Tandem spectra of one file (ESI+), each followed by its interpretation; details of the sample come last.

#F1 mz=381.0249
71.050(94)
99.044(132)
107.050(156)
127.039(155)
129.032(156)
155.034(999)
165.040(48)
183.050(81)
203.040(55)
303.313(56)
Ion formula probably C14H14NaO9S+. Another ion of the same compound would help confirm this. Observed at 5.8 min.
Peak assignments: 165.040 C5H9O6+; 155.034 C7H7O4+; 129.032 C7H6NaO+; 127.039 C6H7O3+; 107.050 C7H7O+; 99.044 C5H7O2+; 71.050 C4H7O+

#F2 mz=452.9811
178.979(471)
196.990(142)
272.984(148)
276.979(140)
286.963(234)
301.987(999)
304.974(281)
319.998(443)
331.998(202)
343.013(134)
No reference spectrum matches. Candidate ion formulas, none certain: C9H12N4NaO12P2+ (100% of fragment height). Observed at 5.7 min.

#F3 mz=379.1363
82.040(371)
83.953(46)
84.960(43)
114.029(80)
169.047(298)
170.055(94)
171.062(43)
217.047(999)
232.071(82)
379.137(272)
Ion formula probably C17H24NaO8+. Observed at 5.3 min.
Peak assignments: 379.137 C17H24NaO8+ (precursor); 217.047 C10H10NaO4+; 169.047 C6H10NaO4+

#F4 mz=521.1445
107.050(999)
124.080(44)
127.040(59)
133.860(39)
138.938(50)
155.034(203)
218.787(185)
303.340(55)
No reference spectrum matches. Formula: undetermined. Fragments with one fitting formula: 127.040 C6H7O3+, 107.050 C7H7O+. Observed at 5.8 min.

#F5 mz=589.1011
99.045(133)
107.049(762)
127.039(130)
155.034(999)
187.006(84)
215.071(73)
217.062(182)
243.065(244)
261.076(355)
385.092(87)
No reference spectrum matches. Formula: undetermined. Fragments with one fitting formula: 127.039 C6H7O3+, 107.049 C7H7O+, 99.045 C5H7O2+. Observed at 5.8 min.

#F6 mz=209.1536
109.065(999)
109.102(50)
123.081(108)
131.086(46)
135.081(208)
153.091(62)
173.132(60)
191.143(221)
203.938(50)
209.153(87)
Ion C13H21O2+, likely [M+H]+ of C13H20O2; structure open. Observed at 5.7 min.
Peak assignments: 209.153 C13H21O2+ (precursor); 191.143 C13H19O+ loss of H2O; 173.132 C13H17+ loss of 2 H2O; 153.091 C9H13O2+ loss of C4H8; 135.081 C9H11O+ loss of C4H10O; 131.086 C10H11+ loss of C3H10O2; 123.081 C8H11O+ loss of C5H10O; 109.102 C8H13+; 109.065 C7H9O+

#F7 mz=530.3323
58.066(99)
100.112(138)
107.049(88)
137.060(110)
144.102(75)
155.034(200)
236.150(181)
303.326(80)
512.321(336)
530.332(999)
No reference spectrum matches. Formula: undetermined. Fragments with one fitting formula: 155.034 C7H7O4+, 107.049 C7H7O+, 100.112 C6H14N+, 58.066 C3H8N+. Observed at 5.9 min.

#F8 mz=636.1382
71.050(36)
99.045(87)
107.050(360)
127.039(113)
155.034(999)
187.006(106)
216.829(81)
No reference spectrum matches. Formula: undetermined. Fragments with one fitting formula: 127.039 C6H7O3+, 107.050 C7H7O+, 99.045 C5H7O2+. Observed at 5.8 min.

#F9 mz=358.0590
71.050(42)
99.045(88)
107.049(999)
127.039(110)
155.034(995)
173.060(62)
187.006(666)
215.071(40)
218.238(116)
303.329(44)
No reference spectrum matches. Formula: undetermined. Fragments with one fitting formula: 127.039 C6H7O3+, 107.049 C7H7O+, 99.045 C5H7O2+. Observed at 5.8 min.

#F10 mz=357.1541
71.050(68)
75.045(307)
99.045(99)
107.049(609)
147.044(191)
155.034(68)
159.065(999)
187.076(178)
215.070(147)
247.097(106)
Ion formula probably C17H25O8+. Another ion of the same compound would help confirm this. Observed at 5.4 min.
Peak assignments: 247.097 C14H15O4+; 187.076 C12H11O2+; 159.065 C7H11O4+; 155.034 C7H7O4+; 147.044 C9H7O2+; 107.049 C7H7O+; 99.045 C5H7O2+; 75.045 C3H7O2+; 71.050 C4H7O+

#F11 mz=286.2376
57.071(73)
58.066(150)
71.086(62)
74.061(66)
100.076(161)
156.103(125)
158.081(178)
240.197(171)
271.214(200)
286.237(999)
Ion formula probably C16H32NO3+. Observed at 5.7 min.
Peak assignments: 286.237 C16H32NO3+ (precursor); 240.197 C14H26NO2+ loss of C2H6O; 158.081 C7H12NO3+; 156.103 C8H14NO2+; 100.076 C5H10NO+; 74.061 C3H8NO+; 71.086 C5H11+; 58.066 C3H8N+; 57.071 C4H9+

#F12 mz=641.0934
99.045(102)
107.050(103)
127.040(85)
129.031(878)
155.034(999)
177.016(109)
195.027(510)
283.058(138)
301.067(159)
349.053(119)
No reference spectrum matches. Formula: undetermined. Fragments with one fitting formula: 107.050 C7H7O+, 99.045 C5H7O2+. Observed at 5.9 min.

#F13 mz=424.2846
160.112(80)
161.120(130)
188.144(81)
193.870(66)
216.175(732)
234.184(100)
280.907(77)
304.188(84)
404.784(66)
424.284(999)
Ion formula probably C27H38NO3+. Observed at 5.6 min.
Peak assignments: 424.284 C27H38NO3+ (precursor); 216.175 C15H22N+; 188.144 C13H18N+; 161.120 C11H15N+•; 160.112 C11H14N+

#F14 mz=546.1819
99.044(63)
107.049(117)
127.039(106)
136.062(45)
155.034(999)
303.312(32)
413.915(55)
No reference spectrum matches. Formula: undetermined. Fragments with one fitting formula: 107.049 C7H7O+, 99.044 C5H7O2+. Observed at 5.2 min.

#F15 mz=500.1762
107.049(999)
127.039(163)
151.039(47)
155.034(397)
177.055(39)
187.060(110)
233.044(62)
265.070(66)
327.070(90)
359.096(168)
Ion formula probably C22H30NO12+. Observed at 5.9 min.
Peak assignments: 187.060 C8H11O5+; 155.034 C7H7O4+; 151.039 C8H7O3+; 127.039 C6H7O3+; 107.049 C7H7O+

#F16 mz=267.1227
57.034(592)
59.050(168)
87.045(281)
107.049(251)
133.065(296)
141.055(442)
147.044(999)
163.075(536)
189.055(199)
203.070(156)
Ion C14H19O5+, likely [M+H]+ of C14H18O5; structure open. Observed at 5.6 min.
Peak assignments: 189.055 C11H9O3+ loss of C3H10O2; 163.075 C10H11O2+; 147.044 C9H7O2+; 141.055 C7H9O3+; 133.065 C9H9O+; 107.049 C7H7O+; 87.045 C4H7O2+; 59.050 C3H7O+; 57.034 C3H5O+

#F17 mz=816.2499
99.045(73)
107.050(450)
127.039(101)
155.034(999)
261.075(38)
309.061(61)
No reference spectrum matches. Formula: undetermined. Fragments with one fitting formula: 127.039 C6H7O3+, 107.050 C7H7O+, 99.045 C5H7O2+. Observed at 5.8 min.

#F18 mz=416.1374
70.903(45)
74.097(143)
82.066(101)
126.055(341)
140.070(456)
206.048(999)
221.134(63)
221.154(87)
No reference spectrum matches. Formula: undetermined. Fragments with one fitting formula: 126.055 C6H8NO2+, 82.066 C5H8N+, 74.097 C4H12N+. Observed at 5.4 min.

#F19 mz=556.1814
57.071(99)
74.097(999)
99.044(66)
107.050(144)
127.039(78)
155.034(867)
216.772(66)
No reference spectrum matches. Candidate ion formulas, none certain: C28H30NO11+ (81% of fragment height). Assuming C28H30NO11+: fragment formulas: 155.034 C7H7O4+, 127.039 C6H7O3+, 107.050 C7H7O+, 99.044 C5H7O2+, 74.097 C4H12N+, 57.071 C4H9+. Observed at 5.8 min.

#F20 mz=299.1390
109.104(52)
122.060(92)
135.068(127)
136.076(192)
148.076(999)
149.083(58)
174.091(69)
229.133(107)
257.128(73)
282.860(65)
Ion C17H19N2O3+, likely [M+H]+ of C17H18N2O3; structure open. Observed at 5.2 min.
Peak assignments: 257.128 C15H17N2O2+ loss of C2H2O; 229.133 C14H17N2O+ loss of C3H2O2; 174.091 C11H12NO+; 148.076 C9H10NO+; 136.076 C8H10NO+; 135.068 C8H9NO+•; 122.060 C7H8NO+

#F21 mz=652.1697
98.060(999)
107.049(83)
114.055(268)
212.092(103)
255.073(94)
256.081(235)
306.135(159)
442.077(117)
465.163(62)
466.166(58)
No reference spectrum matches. Formula: undetermined. Fragments with one fitting formula: 114.055 C5H8NO2+, 107.049 C7H7O+, 98.060 C5H8NO+. Observed at 5.6 min.

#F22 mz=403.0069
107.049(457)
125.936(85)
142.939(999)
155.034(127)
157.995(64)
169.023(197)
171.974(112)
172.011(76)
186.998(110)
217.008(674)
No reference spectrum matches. Formula: undetermined. Fragments with one fitting formula: 155.034 C7H7O4+, 107.049 C7H7O+. Observed at 5.8 min.

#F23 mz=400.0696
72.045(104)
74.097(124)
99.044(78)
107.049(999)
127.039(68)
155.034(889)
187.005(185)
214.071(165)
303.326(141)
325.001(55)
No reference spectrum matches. Formula: undetermined. Fragments with one fitting formula: 155.034 C7H7O4+, 127.039 C6H7O3+, 107.049 C7H7O+, 99.044 C5H7O2+, 74.097 C4H12N+, 72.045 C3H6NO+. Observed at 5.8 min.

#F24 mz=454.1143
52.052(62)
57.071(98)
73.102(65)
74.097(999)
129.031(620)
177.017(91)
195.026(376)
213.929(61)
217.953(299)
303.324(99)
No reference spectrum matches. Formula: undetermined. Fragments with one fitting formula: 74.097 C4H12N+, 57.071 C4H9+. Observed at 5.7 min.

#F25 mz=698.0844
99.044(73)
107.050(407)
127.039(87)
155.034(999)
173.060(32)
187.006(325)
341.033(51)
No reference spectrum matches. Formula: undetermined. Fragments with one fitting formula: 127.039 C6H7O3+, 107.050 C7H7O+, 99.044 C5H7O2+. Observed at 5.8 min.

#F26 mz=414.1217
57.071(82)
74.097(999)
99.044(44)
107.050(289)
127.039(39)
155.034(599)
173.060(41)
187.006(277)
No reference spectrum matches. Candidate ion formulas, none certain: C18H24NO8S+ (72% of fragment height); C21H21ClN3O4+ (72% of fragment height). Assuming C18H24NO8S+: assigned ions: 187.006 C7H7O4S+, 173.060 C11H9O2+, 155.034 C7H7O4+, 107.050 C7H7O+, 99.044 C5H7O2+, 57.071 C4H9+. Observed at 5.7 min.

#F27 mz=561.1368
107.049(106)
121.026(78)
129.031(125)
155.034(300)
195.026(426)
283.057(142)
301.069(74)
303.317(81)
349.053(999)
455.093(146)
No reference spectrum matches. Formula: undetermined. Fragments with one fitting formula: 155.034 C7H7O4+, 107.049 C7H7O+. Observed at 5.8 min.

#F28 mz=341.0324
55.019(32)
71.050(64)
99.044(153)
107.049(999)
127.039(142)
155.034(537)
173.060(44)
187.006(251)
Ion formula probably C14H13O8S+. Observed at 5.7 min.
Chance of each structure for C14H12O8S [M+H]+: O=C(O)c1cc(CCc2ccc(OS(=O)(=O)O)cc2)cc(=O)o1 (in silico) (7%); O=C(Cc1ccc(OS(=O)(=O)O)cc1)c1c(O)cc(O)cc1O (in silico) (4%); none of these (89%)
Peak assignments: 187.006 C7H7O4S+; 173.060 C11H9O2+; 155.034 C7H7O4+; 127.039 C6H7O3+; 107.049 C7H7O+; 99.044 C5H7O2+; 71.050 C4H7O+

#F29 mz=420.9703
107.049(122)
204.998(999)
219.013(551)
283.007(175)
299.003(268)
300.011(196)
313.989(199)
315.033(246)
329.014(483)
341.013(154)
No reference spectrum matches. Formula: undetermined. Fragments with one fitting formula: 107.049 C7H7O+. Observed at 5.7 min.

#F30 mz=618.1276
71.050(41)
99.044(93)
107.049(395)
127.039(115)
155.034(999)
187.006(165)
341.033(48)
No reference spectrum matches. Formula: undetermined. Fragments with one fitting formula: 127.039 C6H7O3+, 107.049 C7H7O+, 99.044 C5H7O2+. Observed at 5.8 min.

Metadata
Source given for the study: environmental samples
MS platform: Q Exactive HF
Preparation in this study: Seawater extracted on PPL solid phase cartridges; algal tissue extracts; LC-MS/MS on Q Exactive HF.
Setting: kelp forest site 1
Material: algal tissue extract
Dataset: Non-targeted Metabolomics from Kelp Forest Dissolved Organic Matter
